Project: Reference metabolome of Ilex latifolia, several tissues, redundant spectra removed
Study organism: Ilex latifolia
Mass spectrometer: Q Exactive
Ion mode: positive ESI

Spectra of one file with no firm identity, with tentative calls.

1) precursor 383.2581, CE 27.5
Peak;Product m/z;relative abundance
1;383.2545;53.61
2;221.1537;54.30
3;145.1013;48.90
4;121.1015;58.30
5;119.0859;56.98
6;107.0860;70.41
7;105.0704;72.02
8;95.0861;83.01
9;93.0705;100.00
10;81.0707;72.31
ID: Low-mass fragments fit 145.1013 C11H13+, 121.1015 C9H13+, 119.0859 C9H11+, 107.0860 C8H11+, 105.0704 C8H9+, 95.0861 C7H11+, 93.0705 C7H9+. No confident formula. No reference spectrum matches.

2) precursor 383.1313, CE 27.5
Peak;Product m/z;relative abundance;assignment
1;383.1312;100.00;C16H24NaO9+ precursor
2;351.0740;2.10;
3;237.0283;1.50;
4;164.0424;1.60;
5;163.0391;12.50;C9H7O3+
6;145.0287;1.50;C9H5O2+
7;135.0442;2.20;C8H7O2+
8;117.0338;1.50;C8H5O+
9;98.9759;1.70;
10;89.0391;1.70;C7H5+
ID: Ion formula probably C16H24NaO9+.

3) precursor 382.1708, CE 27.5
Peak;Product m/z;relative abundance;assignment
1;220.1181;100.00;C9H18NO5+
2;202.1075;23.80;C9H16NO4+
3;184.0962;12.30;
4;124.0760;9.20;C7H10NO+
5;116.0346;8.60;C4H6NO3+
6;103.0758;6.00;C5H11O2+
7;98.0242;10.00;C4H4NO2+
8;90.0556;59.81;C3H8NO2+
9;88.0763;6.00;C4H10NO+
10;72.0452;9.70;C3H6NO+
ID: [M+H]+ of C15H27NO10; a weak lead is CC(C)(COC1OC(CO)C(O)C(O)C1O)C(O)C(=O)NCCC(=O)O or something close to it. Likely class: Fatty Acyls.
Chance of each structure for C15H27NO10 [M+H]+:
CC(C)(COC1OC(CO)C(O)C(O)C1O)C(O)C(=O)NCCC(=O)O (0.23)
none of these (0.77)

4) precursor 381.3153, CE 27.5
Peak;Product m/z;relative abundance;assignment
1;381.3144;69.09;C27H41O+ precursor
2;191.1795;61.82;C14H23+
3;133.1013;85.01;C10H13+
4;119.0859;57.71;C9H11+
5;109.1016;61.28;C8H13+
6;107.0860;63.82;C8H11+
7;105.0703;57.91;C8H9+
8;95.0862;100.00;C7H11+
9;93.0705;50.10;C7H9+
10;81.0706;77.39;C6H9+
ID: Ion formula probably C27H41O+.

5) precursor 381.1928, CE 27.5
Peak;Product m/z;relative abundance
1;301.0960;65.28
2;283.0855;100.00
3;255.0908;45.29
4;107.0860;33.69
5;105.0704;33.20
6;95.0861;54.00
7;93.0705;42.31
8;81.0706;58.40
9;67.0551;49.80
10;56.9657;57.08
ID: Low-mass fragments fit 107.0860 C8H11+, 105.0704 C8H9+, 95.0861 C7H11+, 93.0705 C7H9+. No confident formula. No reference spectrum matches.

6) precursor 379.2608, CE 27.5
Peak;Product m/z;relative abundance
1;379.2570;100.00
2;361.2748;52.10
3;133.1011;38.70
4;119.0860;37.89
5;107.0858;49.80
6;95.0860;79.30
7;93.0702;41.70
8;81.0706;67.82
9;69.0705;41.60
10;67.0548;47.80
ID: Low-mass fragments fit 133.1011 C10H13+, 119.0860 C9H11+, 107.0858 C8H11+, 95.0860 C7H11+, 93.0702 C7H9+, 69.0705 C5H9+, 67.0548 C5H7+. No confident formula. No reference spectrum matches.

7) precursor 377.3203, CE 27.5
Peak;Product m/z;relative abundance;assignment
1;377.3207;78.42;C28H41+ precursor
2;199.1481;58.59;C15H19+
3;173.1327;43.19;C13H17+
4;145.1011;53.81;C11H13+
5;131.0858;49.51;C10H11+
6;119.0859;77.39;C9H11+
7;107.0860;45.51;C8H11+
8;105.0704;39.60;C8H9+
9;95.0861;100.00;C7H11+
10;81.0706;48.19;C6H9+
ID: Ion formula probably C28H41+.

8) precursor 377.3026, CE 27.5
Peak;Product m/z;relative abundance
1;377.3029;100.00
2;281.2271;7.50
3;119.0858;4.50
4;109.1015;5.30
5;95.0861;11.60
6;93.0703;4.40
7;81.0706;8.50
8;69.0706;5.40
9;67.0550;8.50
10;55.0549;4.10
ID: Low-mass fragments fit 119.0858 C9H11+, 109.1015 C8H13+, 95.0861 C7H11+, 93.0703 C7H9+. No confident formula. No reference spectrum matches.

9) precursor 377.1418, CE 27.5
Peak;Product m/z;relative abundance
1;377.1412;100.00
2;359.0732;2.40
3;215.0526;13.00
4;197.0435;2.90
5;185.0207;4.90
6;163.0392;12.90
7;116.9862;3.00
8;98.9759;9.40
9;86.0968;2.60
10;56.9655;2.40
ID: Low-mass fragments fit 86.0968 C5H12N+. No confident formula. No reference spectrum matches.

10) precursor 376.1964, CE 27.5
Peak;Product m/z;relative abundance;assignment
1;243.0879;13.79;
2;216.0767;4.10;
3;214.1436;10.80;C11H20NO3+
4;179.1069;16.50;C11H15O2+
5;172.0872;6.80;
6;147.0805;8.90;C10H11O+
7;137.0598;100.00;C8H9O2+
8;91.0548;6.00;C7H7+
9;85.0291;13.40;C4H5O2+
10;69.0344;6.40;C4H5O+
ID: [M+NH4]+ of C17H26O8; a weak lead is COc1cc(CCC(C)O)ccc1OC1OC(CO)C(O)C(O)C1O or something close to it.
Chance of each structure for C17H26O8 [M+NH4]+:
COc1cc(CCC(C)O)ccc1OC1OC(CO)C(O)C(O)C1O (0.35)
none of these (0.65)

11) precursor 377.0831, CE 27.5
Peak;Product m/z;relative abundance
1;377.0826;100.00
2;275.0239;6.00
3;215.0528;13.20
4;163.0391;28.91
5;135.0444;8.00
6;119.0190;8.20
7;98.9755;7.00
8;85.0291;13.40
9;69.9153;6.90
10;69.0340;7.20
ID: Low-mass fragments fit 85.0291 C4H5O2+, 69.0340 C4H5O+. No confident formula. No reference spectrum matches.

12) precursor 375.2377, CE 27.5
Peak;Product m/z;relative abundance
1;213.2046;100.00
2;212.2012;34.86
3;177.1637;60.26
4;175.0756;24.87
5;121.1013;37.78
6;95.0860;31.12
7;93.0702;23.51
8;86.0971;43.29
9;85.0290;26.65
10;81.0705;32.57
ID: Low-mass fragments fit 121.1013 C9H13+, 95.0860 C7H11+, 93.0702 C7H9+, 85.0290 C4H5O2+, 81.0705 C6H9+. No confident formula. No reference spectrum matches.

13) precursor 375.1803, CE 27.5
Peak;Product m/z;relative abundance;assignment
1;221.1172;5.40;C13H17O3+
2;195.1016;7.20;C11H15O3+
3;193.0861;40.09;C11H13O3+
4;177.0911;100.00;C11H13O2+
5;167.0704;13.60;C9H11O3+
6;161.0595;7.80;C10H9O2+
7;151.0757;9.90;C9H11O2+
8;133.0650;9.10;C9H9O+
9;117.0702;3.60;
10;105.0704;10.50;C8H9+
ID: Likely formula C21H26O6 ([M+H]+, ion C21H27O6+).
Chance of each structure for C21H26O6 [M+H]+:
Hexahydrocurcumin, COc1cc(CCC(=O)CC(O)CCc2ccc(O)c(OC)c2)ccc1O (0.05)
CC=Cc1cc(OC)c(O)c(C(CO)Cc2cc(OC)c(O)c(OC)c2)c1 (0.04)
COc1cc(C2Oc3c(OC)cc(CCCO)cc3C2C)cc(OC)c1O (in silico) (0.04)
none of these (0.87)

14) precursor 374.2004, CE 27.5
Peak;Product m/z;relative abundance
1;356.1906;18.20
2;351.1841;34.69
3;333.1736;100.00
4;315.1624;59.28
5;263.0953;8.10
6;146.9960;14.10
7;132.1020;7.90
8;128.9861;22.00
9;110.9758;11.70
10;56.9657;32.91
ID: Mass differences fit H2O to 356.1906. Low-mass fragments fit 132.1020 C6H14NO2+. No confident formula. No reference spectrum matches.

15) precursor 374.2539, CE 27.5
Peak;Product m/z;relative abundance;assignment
1;374.2537;93.70;C19H36NO6+ precursor
2;212.2009;100.00;C13H26NO+
3;166.1592;4.80;C11H20N+
4;137.0598;27.59;C8H9O2+
5;97.0290;5.70;C5H5O2+
6;87.0447;3.20;
7;85.0291;13.10;C4H5O2+
8;73.0292;3.30;
9;69.0343;10.10;C4H5O+
10;61.0294;3.30;
ID: Ion formula probably C19H36NO6+.

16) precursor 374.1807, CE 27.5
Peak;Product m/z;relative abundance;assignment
1;212.2010;13.40;C13H26NO+
2;195.1015;3.70;
3;145.0498;1.60;
4;137.0598;100.00;C8H9O2+
5;127.0392;1.80;
6;122.0365;2.10;
7;97.0290;3.10;
8;85.0291;9.20;C4H5O2+
9;81.0341;1.30;
10;69.0343;3.40;
ID: [M+NH4]+ of C17H24O8; a weak lead is Zingerone I(2)-glucopyranoside, COc1cc(CCC(C)=O)ccc1OC1OC(CO)C(O)C(O)C1O or something close to it. Likely class: Organooxygen compounds.
Chance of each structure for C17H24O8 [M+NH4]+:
Zingerone I(2)-glucopyranoside, COc1cc(CCC(C)=O)ccc1OC1OC(CO)C(O)C(O)C1O (0.68)
none of these (0.32)

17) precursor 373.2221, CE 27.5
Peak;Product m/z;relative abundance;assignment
1;193.1588;51.26;C13H21O+
2;137.0962;100.00;C9H13O+
3;109.1016;40.46;C8H13+
4;95.0862;18.89;C7H11+
5;95.0498;19.20;C6H7O+
6;85.0291;34.54;C4H5O2+
7;83.0498;72.29;C5H7O+
8;81.0704;16.19;C6H9+
9;67.0551;28.16;C5H7+
10;55.0549;15.96;C4H7+
ID: Likely formula C19H32O7 ([M+H]+, ion C19H33O7+). Likely class: Fatty Acyls.

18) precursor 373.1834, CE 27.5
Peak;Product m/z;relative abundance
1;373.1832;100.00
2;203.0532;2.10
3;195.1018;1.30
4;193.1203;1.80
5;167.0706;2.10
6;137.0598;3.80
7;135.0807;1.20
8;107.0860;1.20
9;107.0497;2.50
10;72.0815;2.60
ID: Mass differences fit C6H12O6 to 193.1203. Low-mass fragments fit 167.0706 C9H11O3+, 135.0807 C9H11O+, 107.0860 C8H11+, 107.0497 C7H7O+. No confident formula. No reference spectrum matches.

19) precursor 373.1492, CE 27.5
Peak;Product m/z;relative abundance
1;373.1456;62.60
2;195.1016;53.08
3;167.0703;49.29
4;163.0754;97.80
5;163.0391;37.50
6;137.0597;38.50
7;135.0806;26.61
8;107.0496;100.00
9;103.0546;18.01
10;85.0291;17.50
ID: Formula candidates: C17H25O9+ 0.89. Top candidate: [M+H]+ of C17H24O9. If C17H25O9+: assigned ions: 195.1016 C11H15O3+, 167.0703 C9H11O3+, 163.0754 C10H11O2+, 163.0391 C9H7O3+, 137.0597 C8H9O2+, 135.0806 C9H11O+, 107.0496 C7H7O+, 103.0546 C8H7+, 85.0291 C4H5O2+. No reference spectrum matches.

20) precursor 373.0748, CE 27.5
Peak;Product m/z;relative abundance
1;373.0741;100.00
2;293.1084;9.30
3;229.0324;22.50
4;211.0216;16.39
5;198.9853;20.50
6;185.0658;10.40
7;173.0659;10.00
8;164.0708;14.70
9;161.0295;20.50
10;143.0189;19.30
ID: Mass differences fit HPO3 to 293.1084, C6H10O5 to 211.0216. No confident formula. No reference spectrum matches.

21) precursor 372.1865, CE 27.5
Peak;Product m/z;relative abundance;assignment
1;163.0599;28.49;C6H11O5+
2;145.0496;55.52;C6H9O4+
3;127.0392;29.59;C6H7O3+
4;115.0393;32.10;C5H7O3+
5;97.0290;39.79;C5H5O2+
6;85.0291;100.00;C4H5O2+
7;73.0292;60.21;C3H5O2+
8;69.0344;34.11;C4H5O+
9;61.0293;15.00;C2H5O2+
10;57.0345;32.59;C3H5O+
ID: [M+NH4]+ of C14H26O10; a weak lead is CCCOC1OC(COC2OCC(O)C(O)C2O)C(O)C(O)C1O or something close to it. Likely class: Organooxygen compounds.
Chance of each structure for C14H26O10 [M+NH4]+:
CCCOC1OC(COC2OCC(O)C(O)C2O)C(O)C(O)C1O (0.25)
CC(C)OC1OC(COC2OCC(O)C(O)C2O)C(O)C(O)C1O (0.04)
none of these (0.71)

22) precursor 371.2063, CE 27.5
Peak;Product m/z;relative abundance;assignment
1;209.1536;28.71;C13H21O2+
2;191.1430;4.00;C13H19O+
3;153.0911;32.59;C9H13O2+
4;133.1012;4.70;C10H13+
5;99.0445;21.70;C5H7O2+
6;97.0289;3.20;
7;95.0497;100.00;C6H7O+
8;85.0290;9.50;C4H5O2+
9;71.0499;4.90;C4H7O+
10;69.0343;4.40;C4H5O+
ID: Likely formula C19H30O7 ([M+H]+, ion C19H31O7+).

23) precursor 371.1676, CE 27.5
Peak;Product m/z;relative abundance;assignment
1;371.1677;100.00;C16H28NaO8+ precursor
2;353.1392;0.70;
3;220.1704;0.50;
4;217.0864;1.00;C13H13O3+
5;209.1146;2.90;C10H18NaO3+
6;203.0529;2.90;C6H12NaO6+
7;192.0780;0.80;C11H12O3+•
8;191.1037;0.50;C10H16NaO2+
9;167.0704;1.60;C9H11O3+
10;137.0599;1.40;C8H9O2+
ID: Ion formula probably C16H28NaO8+.

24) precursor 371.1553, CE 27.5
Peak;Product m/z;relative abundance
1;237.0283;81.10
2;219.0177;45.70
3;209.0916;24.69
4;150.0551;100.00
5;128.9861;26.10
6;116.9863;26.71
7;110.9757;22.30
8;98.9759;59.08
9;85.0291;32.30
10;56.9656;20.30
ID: No confident formula. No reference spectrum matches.

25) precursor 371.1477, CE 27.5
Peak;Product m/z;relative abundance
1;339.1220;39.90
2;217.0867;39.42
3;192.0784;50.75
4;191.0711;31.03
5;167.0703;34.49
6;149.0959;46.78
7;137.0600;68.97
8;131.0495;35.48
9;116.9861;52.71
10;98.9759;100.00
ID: Mass differences fit CH4O to 339.1220. Low-mass fragments fit 149.0959 C10H13O+, 137.0600 C8H9O2+. No confident formula. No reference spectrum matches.

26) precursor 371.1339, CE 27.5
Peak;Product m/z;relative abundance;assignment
1;201.0544;34.30;C12H9O3+
2;177.0548;36.21;C10H9O3+
3;175.0392;34.20;C10H7O3+
4;163.0392;58.59;C9H7O3+
5;147.0441;100.00;C9H7O2+
6;123.0444;30.49;C7H7O2+
7;95.0497;54.49;C6H7O+
8;89.0604;36.60;C4H9O2+
9;85.0290;41.89;C4H5O2+
10;69.0343;34.79;C4H5O+
ID: Ion formula probably C17H23O9+.

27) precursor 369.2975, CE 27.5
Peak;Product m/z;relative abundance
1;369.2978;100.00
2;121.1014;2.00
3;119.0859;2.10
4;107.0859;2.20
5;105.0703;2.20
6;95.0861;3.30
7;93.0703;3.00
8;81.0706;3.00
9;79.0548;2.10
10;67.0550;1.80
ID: Low-mass fragments fit 121.1014 C9H13+, 119.0859 C9H11+, 107.0859 C8H11+, 105.0703 C8H9+, 95.0861 C7H11+, 93.0703 C7H9+, 79.0548 C6H7+. No confident formula. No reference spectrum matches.

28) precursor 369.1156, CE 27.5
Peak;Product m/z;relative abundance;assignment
1;369.1155;100.00;C15H22NaO9+ precursor
2;234.9899;4.60;
3;207.0631;11.10;C9H12NaO4+
4;206.0564;5.00;C9H11NaO4+•
5;185.0424;3.70;C6H10NaO5+
6;177.0551;5.40;C10H9O3+
7;163.0389;13.79;C9H7O3+
8;117.0337;3.90;C8H5O+
9;97.0288;3.10;C5H5O2+
10;85.0291;5.20;C4H5O2+
ID: Likely formula C15H22O9 ([M+Na]+, ion C15H22NaO9+).

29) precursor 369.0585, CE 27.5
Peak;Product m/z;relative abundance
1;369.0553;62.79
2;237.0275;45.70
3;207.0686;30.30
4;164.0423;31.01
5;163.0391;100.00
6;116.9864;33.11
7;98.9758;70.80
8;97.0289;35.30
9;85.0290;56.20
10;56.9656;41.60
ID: Low-mass fragments fit 97.0289 C5H5O2+, 85.0290 C4H5O2+. No confident formula. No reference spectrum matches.

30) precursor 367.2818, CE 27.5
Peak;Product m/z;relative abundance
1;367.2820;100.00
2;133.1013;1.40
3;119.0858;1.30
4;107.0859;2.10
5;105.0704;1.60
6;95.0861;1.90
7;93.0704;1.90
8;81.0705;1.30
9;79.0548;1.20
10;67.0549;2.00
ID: Low-mass fragments fit 133.1013 C10H13+, 119.0858 C9H11+, 107.0859 C8H11+, 105.0704 C8H9+, 95.0861 C7H11+, 93.0704 C7H9+, 81.0705 C6H9+, 79.0548 C6H7+. No confident formula. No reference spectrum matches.
